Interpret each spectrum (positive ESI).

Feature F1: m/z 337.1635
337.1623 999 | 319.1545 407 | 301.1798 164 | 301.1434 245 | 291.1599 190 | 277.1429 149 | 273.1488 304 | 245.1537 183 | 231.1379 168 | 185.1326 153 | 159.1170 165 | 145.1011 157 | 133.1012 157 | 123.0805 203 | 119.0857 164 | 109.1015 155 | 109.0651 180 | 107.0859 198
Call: Mass differences fit H2O to 319.1545, 2 H2O to 301.1434, CH2O2 to 291.1599, CH2O2 + H2O to 273.1488. Formula candidates: C18H25O6+ (score 0.88, explains 86%). If right, neutral C18H24O6, [M+H]+. Assuming C18H25O6+: fragments: 319.1545 C18H23O5+, 301.1434 C18H21O4+, 291.1599 C17H23O4+, 273.1488 C17H21O3+, 245.1537 C16H21O2+, 231.1379 C15H19O2+, 185.1326 C14H17+, 159.1170 C12H15+, 145.1011 C11H13+, 119.0857 C9H11+, 109.1015 C8H13+, 109.0651 C7H9O+, 107.0859 C8H11+. It comes off at 6.7 min.

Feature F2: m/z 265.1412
265.1415 999 C13H22NaO4+ precursor | 247.1697 65 | 247.1331 83 | 221.1512 93 C12H22NaO2+ (CO2 lost) | 219.1380 78 | 207.1357 193 C11H20NaO2+ (C2H2O2 lost) | 205.1221 67 C13H17O2+ (H5NaO2 lost) | 201.1274 54 | 173.1326 46 C13H17+ (H5NaO4 lost) | 159.1168 58 C12H15+ | 145.1012 54 C11H13+ | 123.0806 64 | 121.1013 56 | 119.0858 60 C9H11+ | 109.0651 52 C7H9O+ | 107.0859 61 C8H11+ | 95.0860 53 C7H11+ | 93.0704 45 C7H9+
Call: Ion C13H22NaO4+, likely [M+Na]+ of C13H22O4; structure open. This ion alone may not settle the call. It comes off at 7.2 min.

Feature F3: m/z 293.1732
293.1719 999 C15H26NaO4+ precursor | 275.1627 279 C15H24NaO3+ (H2O lost) | 257.1529 50 | 247.1682 100 C14H24NaO2+ (CH2O2 lost) | 233.1531 81 | 231.1722 78 C14H24NaO+ (CH2O3 lost) | 205.1563 170 C12H22NaO+ (C3H4O3 lost) | 173.1322 50 C13H17+ | 159.1168 51 C12H15+ | 145.1011 56 C11H13+ | 133.1012 54 | 123.0805 97 | 121.1012 66 | 119.0857 56 C9H11+ | 107.0858 60 C8H11+ | 95.0859 68 C7H11+ | 93.0702 51 C7H9+ | 81.0705 59 C6H9+
Call: Ion formula probably C15H26NaO4+. A better scan would help confirm this. It comes off at 7.6 min.

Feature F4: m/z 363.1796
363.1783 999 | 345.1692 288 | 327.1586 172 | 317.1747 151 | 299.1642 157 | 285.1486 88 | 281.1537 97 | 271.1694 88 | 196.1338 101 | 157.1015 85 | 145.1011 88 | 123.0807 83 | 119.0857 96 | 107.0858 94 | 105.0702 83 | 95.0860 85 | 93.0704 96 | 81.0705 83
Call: Mass differences fit H2O to 345.1692, 2 H2O to 327.1586, CH2O2 to 317.1747, CH2O2 + H2O to 299.1642. Fragments with one fitting formula: 157.1015 C12H13+, 145.1011 C11H13+, 119.0857 C9H11+, 107.0858 C8H11+, 105.0702 C8H9+, 95.0860 C7H11+, 93.0704 C7H9+, 81.0705 C6H9+. It comes off at 6.9 min.

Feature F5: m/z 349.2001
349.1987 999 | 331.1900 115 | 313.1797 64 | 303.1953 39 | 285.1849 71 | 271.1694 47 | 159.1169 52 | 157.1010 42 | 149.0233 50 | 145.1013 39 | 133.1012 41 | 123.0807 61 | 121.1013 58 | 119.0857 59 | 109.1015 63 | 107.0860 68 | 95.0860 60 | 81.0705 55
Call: Mass differences fit H2O to 331.1900, 2 H2O to 313.1797, CH2O2 to 303.1953, CH2O2 + H2O to 285.1849. Fragments with one fitting formula: 159.1169 C12H15+, 149.0233 C8H5O3+, 145.1013 C11H13+, 119.0857 C9H11+, 109.1015 C8H13+, 107.0860 C8H11+, 95.0860 C7H11+, 81.0705 C6H9+. Possible markers: 149.0233 (phthalate). It comes off at 8.3 min.

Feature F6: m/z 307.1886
307.1878 999 C16H28NaO4+ precursor | 289.1796 116 | 279.1953 47 | 261.1850 29 | 247.1690 47 C16H23O2+ (H5NaO2 lost) | 145.1012 26 C11H13+ | 141.1274 149 C9H17O+ | 123.1170 78 C9H15+ | 123.0806 41 | 121.1014 36 | 119.0858 26 C9H11+ | 111.0444 33 C6H7O2+ | 109.1015 25 C8H13+ | 109.0651 40 C7H9O+ | 107.0859 26 C8H11+ | 95.0860 35 C7H11+ | 83.0861 41 C6H11+ | 81.0705 39 C6H9+
Call: Ion formula probably C16H28NaO4+. This ion alone may not settle the call. It comes off at 8.4 min.

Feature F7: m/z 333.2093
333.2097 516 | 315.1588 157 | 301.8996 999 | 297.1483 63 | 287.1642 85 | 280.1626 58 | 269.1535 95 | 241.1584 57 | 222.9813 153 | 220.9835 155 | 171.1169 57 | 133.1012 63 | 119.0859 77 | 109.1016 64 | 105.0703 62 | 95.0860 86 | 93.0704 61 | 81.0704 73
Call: Fragments with one fitting formula: 171.1169 C13H15+, 119.0859 C9H11+, 109.1016 C8H13+, 105.0703 C8H9+, 95.0860 C7H11+, 93.0704 C7H9+, 81.0704 C6H9+. It comes off at 6.2 min.

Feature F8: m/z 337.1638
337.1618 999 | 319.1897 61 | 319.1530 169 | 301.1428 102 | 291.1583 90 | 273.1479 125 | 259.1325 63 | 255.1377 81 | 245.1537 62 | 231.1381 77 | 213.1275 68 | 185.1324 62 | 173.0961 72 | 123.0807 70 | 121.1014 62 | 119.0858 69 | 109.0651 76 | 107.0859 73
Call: Mass differences fit 2 H2O to 301.1428, CH2O2 to 291.1583, CH2O2 + H2O to 273.1479. Fragments with one fitting formula: 173.0961 C12H13O+, 119.0858 C9H11+, 109.0651 C7H9O+, 107.0859 C8H11+. It comes off at 6.2 min.

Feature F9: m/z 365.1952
365.1946 999 C20H29O6+ precursor | 347.1848 442 | 329.1758 148 C20H25O4+ (2 H2O lost) | 319.1902 130 C19H27O4+ (CH2O2 lost) | 305.1739 175 | 301.1796 225 C19H25O3+ (CH2O2 + H2O lost) | 283.1693 122 C19H23O2+ (CH6O4 lost) | 273.1859 150 C18H25O2+ (C2H4O4 lost) | 147.1168 141 C11H15+ | 133.1013 116 | 123.0806 178 | 121.1015 129 | 119.0857 122 C9H11+ | 107.0859 133 C8H11+ | 99.0809 197 C6H11O+ | 95.0860 131 C7H11+ | 85.0653 173 C5H9O+ | 81.0704 124 C6H9+
Call: Composition C20H29O6+; not identified further. It comes off at 8.0 min.

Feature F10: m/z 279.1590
279.1581 999 C16H23O4+ precursor | 261.1490 456 C16H21O3+ (H2O lost) | 243.1379 228 C16H19O2+ (2 H2O lost) | 233.1531 178 | 233.1162 145 | 221.1152 317 | 219.1378 199 C14H19O2+ (C2H4O2 lost) | 219.1006 133 | 215.1430 269 C15H19O+ (CH2O2 + H2O lost) | 201.1274 150 C14H17O+ (C2H6O3 lost) | 173.1326 173 C13H17+ | 163.0753 256 C10H11O2+ | 159.1168 161 C12H15+ | 145.1013 153 C11H13+ | 133.1011 152 | 123.0807 160 | 119.0858 143 C9H11+ | 107.0859 165 C8H11+
Call: Ion C16H23O4+, likely [M+H]+ of C16H22O4; structure open. It comes off at 6.2 min.

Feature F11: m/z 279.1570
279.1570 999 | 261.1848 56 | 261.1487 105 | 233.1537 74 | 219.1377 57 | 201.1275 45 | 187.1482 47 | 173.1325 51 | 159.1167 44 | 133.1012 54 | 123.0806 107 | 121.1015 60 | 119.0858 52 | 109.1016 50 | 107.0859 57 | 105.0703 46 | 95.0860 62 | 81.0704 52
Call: Mass differences fit C2H4O2 to 219.1377. Fragments with one fitting formula: 159.1167 C12H15+, 109.1016 C8H13+, 107.0859 C8H11+, 95.0860 C7H11+, 81.0704 C6H9+. It comes off at 8.2 min.

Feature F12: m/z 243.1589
243.1584 84 C13H23O4+ precursor | 225.1481 245 C13H21O3+ (H2O lost) | 207.1377 794 C13H19O2+ (2 H2O lost) | 197.1533 68 C12H21O2+ (CH2O2 lost) | 189.1271 162 C13H17O+ (3 H2O lost) | 179.1428 999 C12H19O+ (CH2O2 + H2O lost) | 161.1322 764 C12H17+ (CH6O4 lost) | 147.1166 84 C11H15+ (C2H8O4 lost) | 137.1323 106 C10H17+ | 135.1167 101 C10H15+ | 133.1011 135 | 123.0805 104 | 121.1012 70 | 119.0856 229 C9H11+ | 105.0701 137 C8H9+ | 95.0859 220 C7H11+ | 93.0702 63 C7H9+ | 81.0704 133 C6H9+
Call: Ion C13H23O4+, likely [M+H]+ of C13H22O4; structure open. It comes off at 7.6 min.

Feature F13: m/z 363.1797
363.1821 999 C20H27O6+ precursor | 345.1680 207 | 327.1574 118 | 317.1735 98 | 299.1629 128 | 285.1471 58 | 281.1524 65 | 271.1682 75 | 257.1532 66 C17H21O2+ | 171.1168 58 C13H15+ | 159.1167 63 C12H15+ | 133.1012 69 | 123.0807 70 | 121.1013 66 | 119.0857 74 C9H11+ | 107.0859 77 C8H11+ | 95.0860 59 C7H11+ | 81.0704 58 C6H9+
Call: Ion C20H27O6+, likely [M+H]+ of C20H26O6; structure open. It comes off at 6.5 min.

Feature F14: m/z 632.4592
615.4263 89 | 365.2530 90 | 307.2112 182 C15H31O6+ | 249.1695 252 C12H25O5+ | 231.1589 98 C12H23O4+ | 215.1275 102 C11H19O4+ | 191.1276 598 C9H19O4+ | 175.1331 221 C9H19O3+ | 173.1172 801 C9H17O3+ | 133.0860 999 | 131.0703 77 C6H11O3+ | 117.0912 740 C6H13O2+ | 117.0549 126 C5H9O3+ | 115.0756 992 C6H11O2+ | 113.0599 407 C6H9O2+ | 99.0808 330 C6H11O+ | 97.0652 331 C6H9O+ | 75.0447 731 C3H7O2+
Call: [M+NH4]+ of C30H62O12; a weak lead is CC(O)COC(C)COC(C)COC(COCC(C)OCC(C)OC(C)CO)COCC(C)OCC(C)OC(C)CO or something close to it. It comes off at 7.5 min.

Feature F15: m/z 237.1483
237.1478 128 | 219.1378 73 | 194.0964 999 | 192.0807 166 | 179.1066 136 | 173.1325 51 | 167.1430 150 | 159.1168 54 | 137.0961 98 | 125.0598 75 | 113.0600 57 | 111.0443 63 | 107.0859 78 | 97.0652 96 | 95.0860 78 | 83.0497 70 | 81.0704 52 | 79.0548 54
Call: Ion C14H21O3+, likely [M+H]+ of C14H20O3; structure open. Some main peaks are unassigned, so the spectrum may be mixed. It comes off at 7.0 min.

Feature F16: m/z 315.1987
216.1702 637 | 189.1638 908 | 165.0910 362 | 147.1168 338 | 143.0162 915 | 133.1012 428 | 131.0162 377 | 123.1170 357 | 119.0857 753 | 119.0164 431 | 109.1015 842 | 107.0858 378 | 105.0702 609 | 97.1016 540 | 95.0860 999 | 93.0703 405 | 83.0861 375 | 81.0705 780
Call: Formula candidates: C17H31O3S+ (score 0.85, explains 91%). Assuming C17H31O3S+: fragments: 189.1638 C14H21+, 165.0910 C10H13O2+, 147.1168 C11H15+, 143.0162 C6H7O2S+, 131.0162 C5H7O2S+, 123.1170 C9H15+, 119.0857 C9H11+, 119.0164 C4H7O2S+, 109.1015 C8H13+, 107.0858 C8H11+, 105.0702 C8H9+, 97.1016 C7H13+, 95.0860 C7H11+, 93.0703 C7H9+, 83.0861 C6H11+, 81.0705 C6H9+. It comes off at 6.1 min.

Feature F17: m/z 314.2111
314.2114 999 C20H28NO2+ precursor | 297.1693 15 | 297.1333 19 | 279.1585 28 | 279.1228 18 | 261.1484 22 | 251.1277 12 | 237.1116 12 | 233.1540 14 | 215.1668 568 C15H21N+• | 214.1589 62 C15H20N+ | 200.1433 229 C14H18N+ | 187.1353 33 | 186.1274 17
Call: Ion C20H28NO2+, likely [M+H]+ of C20H27NO2; structure open. It comes off at 6.3 min.

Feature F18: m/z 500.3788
483.3534 62 C24H51O9+ (NH3 lost) | 464.2827 301 | 339.2681 72 | 321.2575 41 | 291.2165 36 | 251.1851 42 C12H27O5+ | 245.1649 43 | 244.1625 43 | 243.1577 44 | 233.1746 159 C12H25O4+ | 215.1796 47 C16H23+ | 208.0638 55 | 201.1638 76 C15H21+ | 175.1330 441 C9H19O3+ | 126.0221 153 | 117.0912 999 C6H13O2+ | 115.0756 127 C6H11O2+ | 99.0808 45 C6H11O+
Call: Likely PPG (8), CC(O)COC(C)COC(C)COC(C)COC(C)COC(C)COC(C)COC(C)CO or a close isomer (C24H50O9, [M+NH4]+). It comes off at 7.7 min.
Structure candidates for C24H50O9 [M+NH4]+, most likely first: PPG (8), CC(O)COC(C)COC(C)COC(C)COC(C)COC(C)COC(C)COC(C)CO, p=0.21 | none of these, p=0.79

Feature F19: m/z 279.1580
279.1570 999 C14H24NaO4+ precursor | 261.1485 138 | 243.1379 51 | 233.1535 155 | 219.1375 60 C14H19O2+ (H5NaO2 lost) | 215.1430 51 | 187.1481 70 C14H19+ (H5NaO4 lost) | 173.1327 62 C13H17+ | 159.1168 52 C12H15+ | 145.1013 54 C11H13+ | 139.0754 68 C8H11O2+ | 133.1014 51 | 123.0807 73 | 121.1013 76 | 119.0857 53 C9H11+ | 109.1014 66 C8H13+ | 107.0858 57 C8H11+ | 95.0860 80 C7H11+
Call: Ion formula probably C14H24NaO4+. It comes off at 7.8 min.

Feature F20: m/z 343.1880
343.1901 999 C14H32O7P+ precursor | 243.0998 344 C8H20O6P+ | 173.0962 291 C12H13O+ | 145.1011 272 C11H13+ | 143.0102 307 C2H8O5P+ | 133.1012 269 | 123.0806 368 | 121.1014 377 | 119.0856 309 C9H11+ | 109.1014 437 C8H13+ | 107.0860 381 C8H11+ | 105.0702 251 C8H9+ | 98.9846 322 H4O4P+ | 97.0652 316 C6H9O+ | 95.0860 474 C7H11+ | 93.0704 344 C7H9+ | 83.0861 287 C6H11+ | 81.0705 411 C6H9+
Call: Ion formula probably C14H32O7P+. A better scan would help confirm this. It comes off at 8.2 min.

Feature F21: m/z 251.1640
251.1639 999 C15H23O3+ precursor | 233.1534 733 C15H21O2+ (H2O lost) | 205.1225 358 C13H17O2+ (C2H6O lost) | 191.1427 316 C13H19O+ (C2H4O2 lost) | 191.1054 778 | 187.1480 334 C14H19+ (CH2O2 + H2O lost) | 173.1326 336 C13H17+ (C2H6O3 lost) | 159.1169 297 C12H15+ (C3H8O3 lost) | 149.0961 300 C10H13O+ | 145.1011 357 C11H13+ | 137.0961 312 C9H13O+ | 133.1012 378 | 123.0806 440 | 121.1015 394 | 119.0858 303 C9H11+ | 109.1014 330 C8H13+ | 107.0859 409 C8H11+ | 95.0860 389 C7H11+
Call: Ion C15H23O3+, likely [M+H]+ of C15H22O3; structure open. It comes off at 7.5 min.
Structure candidates for C15H22O3 [M+H]+, most likely first: 2-cis,4-trans-xanthoxin, CC(C=CC12OC1(C)CC(O)CC2(C)C)=CC=O, p=0.12 | Cladosacid, CC(=CC(=O)O)CCC1C(C)=CC(=O)CC1(C)C, p=0.04 | none of these, p=0.84

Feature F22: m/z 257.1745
257.1745 49 C14H25O4+ precursor | 239.1632 42 | 221.1535 389 C14H21O2+ (2 H2O lost) | 203.1430 56 C14H19O+ (3 H2O lost) | 193.1587 140 C13H21O+ (CH2O2 + H2O lost) | 185.1325 59 C14H17+ (H8O4 lost) | 175.1481 141 C13H19+ (CH6O4 lost) | 155.1065 37 | 137.0961 54 C9H13O+ | 133.1012 38 | 123.0806 52 | 121.1014 49 | 119.0857 52 C9H11+ | 109.1015 45 C8H13+ | 107.0858 32 | 95.0860 72 C7H11+ | 91.0547 999 C7H7+ | 81.0705 44 C6H9+
Call: Tentatively the lipid FA 14:2;O2 (C14H24O4, [M+H]+). It comes off at 8.2 min.

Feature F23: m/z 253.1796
253.1799 699 C15H25O3+ precursor | 235.1696 963 C15H23O2+ (H2O lost) | 235.1330 999 | 217.1226 426 | 207.1379 495 C13H19O2+ (C2H6O lost) | 193.1224 719 C12H17O2+ (C3H8O lost) | 189.1273 632 C13H17O+ (C2H8O2 lost) | 161.1325 590 C12H17+ (C3H8O3 lost) | 147.1167 457 C11H15+ | 135.0805 679 C9H11O+ | 133.1013 598 | 123.0807 620 | 121.1014 429 | 119.0858 559 C9H11+ | 107.0859 518 C8H11+ | 95.0860 605 C7H11+ | 93.0704 424 C7H9+ | 81.0705 511 C6H9+
Call: Ion C15H25O3+, likely [M+H]+ of C15H24O3; structure open. It comes off at 7.9 min.

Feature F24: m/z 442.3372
425.3109 97 C21H45O8+ (NH3 lost) | 291.2166 35 | 251.1850 27 | 233.1746 161 C12H25O4+ | 215.1276 24 | 175.1329 422 C9H19O3+ | 157.1221 25 | 121.0755 35 | 117.0913 999 C6H13O2+ | 115.0757 175 C6H11O2+ | 107.0860 21 | 101.0965 32 | 99.0809 50 C6H11O+ | 97.0653 37 | 89.0603 27 | 81.0705 21
Call: Likely PPG (7), CC(O)COC(C)COC(C)COC(C)COC(C)COC(C)COC(C)CO or a close isomer (C21H44O8, [M+NH4]+). It comes off at 7.1 min.
Structure candidates for C21H44O8 [M+NH4]+, most likely first: PPG (7), CC(O)COC(C)COC(C)COC(C)COC(C)COC(C)COC(C)CO, p=0.43 | OCCCOCCCOCCCOCCCOCCCOCCCOCCCO, p=0.10 | CC(O)COCC(C)OCC(C)OCC(C)OCC(C)OCC(C)OCC(C)O, p=0.07 | none of these, p=0.40

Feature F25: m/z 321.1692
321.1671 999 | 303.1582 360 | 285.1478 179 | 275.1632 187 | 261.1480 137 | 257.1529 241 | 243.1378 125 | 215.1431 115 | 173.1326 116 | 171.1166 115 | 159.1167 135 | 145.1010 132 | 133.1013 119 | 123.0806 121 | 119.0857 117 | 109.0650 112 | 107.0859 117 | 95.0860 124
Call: Mass differences fit 2 H2O to 285.1478, C2H4O2 to 261.1480, CH2O2 + H2O to 257.1529, C6H10O5 to 159.1167. Fragments with one fitting formula: 173.1326 C13H17+, 159.1167 C12H15+, 145.1010 C11H13+, 119.0857 C9H11+, 109.0650 C7H9O+, 107.0859 C8H11+, 95.0860 C7H11+. It comes off at 6.7 min.

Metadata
Source given for the study: environmental samples
MS platform: Q Exactive
Storage ph: 7
Material: seawater extracted on PPL resin
Setting: coastal seawater pier
Treatment: xenobiotic mix spike
Time: 20 h
Dose: 1 ng
Project: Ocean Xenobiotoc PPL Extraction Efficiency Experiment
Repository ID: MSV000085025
